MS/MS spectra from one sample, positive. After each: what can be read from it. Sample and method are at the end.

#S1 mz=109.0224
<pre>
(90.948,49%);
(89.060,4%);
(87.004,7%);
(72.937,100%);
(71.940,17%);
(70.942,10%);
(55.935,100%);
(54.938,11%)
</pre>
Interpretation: Reads as inorganic or metal-containing ion. Estimated probability 0.80. Retention time: 10.8 min.

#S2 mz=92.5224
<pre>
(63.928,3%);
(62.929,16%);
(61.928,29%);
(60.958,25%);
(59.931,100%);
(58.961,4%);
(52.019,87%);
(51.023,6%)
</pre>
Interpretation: Not annotated. Retention time: 10.8 min.

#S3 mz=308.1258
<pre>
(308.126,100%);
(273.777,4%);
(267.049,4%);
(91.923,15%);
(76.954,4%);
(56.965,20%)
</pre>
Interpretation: The ion is C17H19NNaO3+. Another ion of the same compound would help confirm this. Retention time: 10.9 min.

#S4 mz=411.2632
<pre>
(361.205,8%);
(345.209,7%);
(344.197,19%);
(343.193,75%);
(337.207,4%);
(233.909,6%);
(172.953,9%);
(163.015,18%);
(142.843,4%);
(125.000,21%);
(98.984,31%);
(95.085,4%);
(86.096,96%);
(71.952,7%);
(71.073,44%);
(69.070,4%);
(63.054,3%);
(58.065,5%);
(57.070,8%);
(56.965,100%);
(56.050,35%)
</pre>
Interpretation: Low-mass fragments fit 86.096 C5H12N+, 58.065 C3H8N+, 57.070 C4H9+, 56.050 C3H6N+. Commonly read as 86.096 (leucine or isoleucine immonium), though other structures fit. Retention time: 10.9 min.

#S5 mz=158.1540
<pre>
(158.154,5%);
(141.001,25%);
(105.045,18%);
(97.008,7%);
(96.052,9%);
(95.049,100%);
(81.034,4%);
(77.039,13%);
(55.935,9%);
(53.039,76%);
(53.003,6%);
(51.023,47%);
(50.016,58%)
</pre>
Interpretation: Ion formula probably C9H20NO+. The call may need more than this one scan. Retention time: 10.9 min.

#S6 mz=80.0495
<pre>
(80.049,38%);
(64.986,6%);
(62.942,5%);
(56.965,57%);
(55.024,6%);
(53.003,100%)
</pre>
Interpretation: Ion formula probably C5H6N+. Some main peaks are unassigned, so the spectrum may be mixed. Retention time: 11.1 min.

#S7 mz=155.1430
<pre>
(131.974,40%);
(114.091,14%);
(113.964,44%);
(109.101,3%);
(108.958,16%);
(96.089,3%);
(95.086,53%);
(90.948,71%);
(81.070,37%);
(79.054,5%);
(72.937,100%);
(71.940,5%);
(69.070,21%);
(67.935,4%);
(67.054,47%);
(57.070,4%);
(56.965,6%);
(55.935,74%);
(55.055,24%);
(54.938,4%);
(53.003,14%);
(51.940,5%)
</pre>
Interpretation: Ion formula probably C10H19O+. Some main peaks are unassigned, so the spectrum may be mixed. Retention time: 11.1 min.

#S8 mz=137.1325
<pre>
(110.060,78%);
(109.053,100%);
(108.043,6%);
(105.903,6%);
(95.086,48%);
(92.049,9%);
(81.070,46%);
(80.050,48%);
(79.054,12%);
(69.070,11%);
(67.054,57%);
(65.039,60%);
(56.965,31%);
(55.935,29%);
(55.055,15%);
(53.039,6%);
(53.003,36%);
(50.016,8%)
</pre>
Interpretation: The ion is C10H17+. Some main peaks are unassigned, so the spectrum may be mixed. Retention time: 11.2 min.

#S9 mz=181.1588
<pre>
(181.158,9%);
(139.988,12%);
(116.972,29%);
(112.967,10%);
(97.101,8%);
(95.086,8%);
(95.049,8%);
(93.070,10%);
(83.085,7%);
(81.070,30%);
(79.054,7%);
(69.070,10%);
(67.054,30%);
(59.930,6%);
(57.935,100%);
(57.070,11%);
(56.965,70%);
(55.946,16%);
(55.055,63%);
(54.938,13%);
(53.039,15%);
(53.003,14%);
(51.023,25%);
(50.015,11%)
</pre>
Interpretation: Ion formula probably C12H21O+. Some main peaks are unassigned, so the spectrum may be mixed. Retention time: 11.3 min.

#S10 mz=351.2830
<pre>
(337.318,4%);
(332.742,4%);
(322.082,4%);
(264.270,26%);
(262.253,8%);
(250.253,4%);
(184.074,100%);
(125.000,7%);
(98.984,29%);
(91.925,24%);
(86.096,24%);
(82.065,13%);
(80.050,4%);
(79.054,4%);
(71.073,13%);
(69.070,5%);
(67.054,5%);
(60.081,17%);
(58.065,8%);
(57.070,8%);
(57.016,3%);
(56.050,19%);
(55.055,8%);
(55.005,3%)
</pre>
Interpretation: Low-mass fragments fit 86.096 C5H12N+, 82.065 C5H8N+, 69.070 C5H9+, 67.054 C5H7+, 60.081 C3H10N+, 58.065 C3H8N+, 57.070 C4H9+, 56.050 C3H6N+, 55.055 C4H7+. Retention time: 11.4 min.

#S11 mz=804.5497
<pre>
(804.549,51%) precursor;
(745.471,7%);
(709.937,7%);
(501.459,5%);
(263.317,6%);
(189.035,7%);
(184.073,10%);
(146.982,8%) C2H5NaO4P+;
(130.124,5%) C7H16NO+;
(125.000,5%);
(91.054,19%) C7H7+;
(86.096,100%) C5H12N+;
(81.070,6%) C6H9+;
(79.054,7%) C6H7+;
(71.073,25%);
(67.054,22%) C5H7+;
(60.081,5%) C3H10N+;
(57.070,25%) C4H9+
</pre>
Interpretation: Tentatively the lipid PC 36:4 (C44H80NO8P, [M+Na]+). The call may need more than this one scan. Estimated probability 0.62. Retention time: 11.5 min.

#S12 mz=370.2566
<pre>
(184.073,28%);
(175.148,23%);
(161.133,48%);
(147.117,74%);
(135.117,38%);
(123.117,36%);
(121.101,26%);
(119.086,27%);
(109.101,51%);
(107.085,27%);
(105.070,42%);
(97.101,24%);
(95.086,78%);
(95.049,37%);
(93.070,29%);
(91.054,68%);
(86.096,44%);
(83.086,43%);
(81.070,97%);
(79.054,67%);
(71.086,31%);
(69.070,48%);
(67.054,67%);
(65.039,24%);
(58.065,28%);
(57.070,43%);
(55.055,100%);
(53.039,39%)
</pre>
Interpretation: Low-mass fragments fit 161.133 C12H17+, 147.117 C11H15+, 135.117 C10H15+, 123.117 C9H15+, 121.101 C9H13+, 119.086 C9H11+, 109.101 C8H13+, 107.085 C8H11+, 105.070 C8H9+, 97.101 C7H13+, 95.086 C7H11+, 95.049 C6H7O+, 93.070 C7H9+, 91.054 C7H7+, 86.096 C5H12N+, 83.086 C6H11+, 81.070 C6H9+, 79.054 C6H7+, 71.086 C5H11+, 69.070 C5H9+, 67.054 C5H7+, 65.039 C5H5+, 58.065 C3H8N+, 57.070 C4H9+, 55.055 C4H7+, 53.039 C4H5+. Commonly read as 91.054 (benzyl or tropylium), though other structures fit. Ranked ion formulas (unconfirmed): C18H37NNaO5+ 0.10. Retention time: 11.5 min.

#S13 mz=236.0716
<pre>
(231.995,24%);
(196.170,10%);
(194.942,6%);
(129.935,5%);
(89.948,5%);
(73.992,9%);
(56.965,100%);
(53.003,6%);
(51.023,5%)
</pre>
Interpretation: Probably not a sample metabolite as such: calcium adduct ion, CaC12H15NNa+. Estimated probability 0.55. Retention time: 11.6 min.

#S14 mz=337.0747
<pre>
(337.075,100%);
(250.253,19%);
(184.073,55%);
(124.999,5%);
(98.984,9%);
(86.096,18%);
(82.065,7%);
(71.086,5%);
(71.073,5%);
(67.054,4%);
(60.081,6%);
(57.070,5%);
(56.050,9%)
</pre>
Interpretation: Low-mass fragments fit 86.096 C5H12N+, 82.065 C5H8N+, 71.086 C5H11+, 67.054 C5H7+, 60.081 C3H10N+, 57.070 C4H9+, 56.050 C3H6N+. Retention time: 11.7 min.

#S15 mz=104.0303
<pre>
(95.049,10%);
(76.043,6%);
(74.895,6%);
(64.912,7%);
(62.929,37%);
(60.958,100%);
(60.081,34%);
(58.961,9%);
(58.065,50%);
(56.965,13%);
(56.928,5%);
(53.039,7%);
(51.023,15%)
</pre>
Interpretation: No annotation. Retention time: 11.7 min.

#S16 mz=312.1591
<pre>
(312.159,69%) precursor;
(305.281,6%);
(295.224,7%);
(228.814,6%);
(228.072,7%);
(227.070,65%) C14H11O3+ loss of C5H11N;
(199.076,7%) C13H11O2+ loss of C6H11NO;
(198.096,6%);
(197.061,11%);
(169.065,81%) C12H9O+ loss of C7H13NO2;
(142.074,6%);
(141.070,67%) C11H9+ loss of C8H13NO3;
(135.107,6%);
(131.049,12%) C9H7O+ loss of C10H15NO2;
(115.054,88%) C9H7+ loss of C10H15NO3;
(112.076,100%) C6H10NO+;
(95.049,9%) C6H7O+;
(89.039,31%) C7H5+;
(86.096,9%) C5H12N+;
(70.065,6%) C4H8N+;
(69.070,56%) C5H9+;
(68.902,5%);
(65.039,12%) C5H5+;
(63.023,8%) C5H3+;
(57.070,7%) C4H9+;
(53.039,11%) C4H5+;
(53.003,7%) C3HO+;
(51.023,27%) C4H3+
</pre>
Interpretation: Tentatively Piperettine, O=C(C=CC=CC=Cc1ccc2c(c1)OCO2)N1CCCCC1 (C19H21NO3, [M+H]+). Likely class: Benzodioxoles. Estimated probability 0.63. Retention time: 11.9 min.
Possible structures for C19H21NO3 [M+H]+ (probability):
Piperettine, O=C(C=CC=CC=Cc1ccc2c(c1)OCO2)N1CCCCC1 (0.63)
none of these (0.37)

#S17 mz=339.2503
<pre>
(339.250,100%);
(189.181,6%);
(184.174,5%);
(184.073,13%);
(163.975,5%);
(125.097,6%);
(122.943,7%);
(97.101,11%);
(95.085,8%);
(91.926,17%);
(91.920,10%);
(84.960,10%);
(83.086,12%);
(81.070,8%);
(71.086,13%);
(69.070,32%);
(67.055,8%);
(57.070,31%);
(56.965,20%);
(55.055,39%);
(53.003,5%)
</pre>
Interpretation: Low-mass fragments fit 97.101 C7H13+, 95.085 C7H11+, 83.086 C6H11+, 81.070 C6H9+, 71.086 C5H11+, 69.070 C5H9+, 67.055 C5H7+, 57.070 C4H9+, 55.055 C4H7+. Retention time: 11.9 min.

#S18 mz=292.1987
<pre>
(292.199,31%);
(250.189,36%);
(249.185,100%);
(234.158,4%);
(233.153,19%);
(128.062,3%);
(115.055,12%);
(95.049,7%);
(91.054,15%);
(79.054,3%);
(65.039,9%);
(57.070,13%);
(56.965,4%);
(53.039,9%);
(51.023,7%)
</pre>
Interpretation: The ion is C18H27O3+. The selected precursor is its M+1 isotope peak. Estimated probability 0.96. Retention time: 12.0 min.

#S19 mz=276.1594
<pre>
(276.159,100%) precursor;
(261.136,7%) C15H19NO3+•;
(260.128,15%) C15H18NO3+ loss of CH4;
(245.156,4%);
(236.072,36%);
(220.096,4%) C12H14NO3+ loss of C4H8;
(202.123,6%) C13H16NO+ loss of C3H6O2;
(130.065,4%) C9H8N+ loss of C7H14O3;
(115.054,14%) C9H7+ loss of C7H15NO3;
(103.054,5%) C8H7+ loss of C8H15NO3;
(95.049,5%) C6H7O+ loss of C10H15NO2;
(91.922,4%);
(91.054,16%) C7H7+ loss of C9H15NO3;
(79.054,6%) C6H7+ loss of C10H15NO3;
(65.039,8%) C5H5+;
(57.070,17%) C4H9+;
(56.965,8%);
(55.994,3%);
(53.039,7%) C4H5+;
(51.023,8%) C4H3+
</pre>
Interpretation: Likely formula C16H21NO3 ([M+H]+, ion C16H22NO3+). Likely class: Benzoxazoles. Estimated probability 0.92. Retention time: 12.0 min.

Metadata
Sample origin: Homo sapiens
Mass spectrometer: Q Exactive
Study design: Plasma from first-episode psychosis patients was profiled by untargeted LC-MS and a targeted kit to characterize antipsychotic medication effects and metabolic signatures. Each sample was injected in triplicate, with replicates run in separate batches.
This injection: clinical group: first episode psychosis; material: plasma
Title: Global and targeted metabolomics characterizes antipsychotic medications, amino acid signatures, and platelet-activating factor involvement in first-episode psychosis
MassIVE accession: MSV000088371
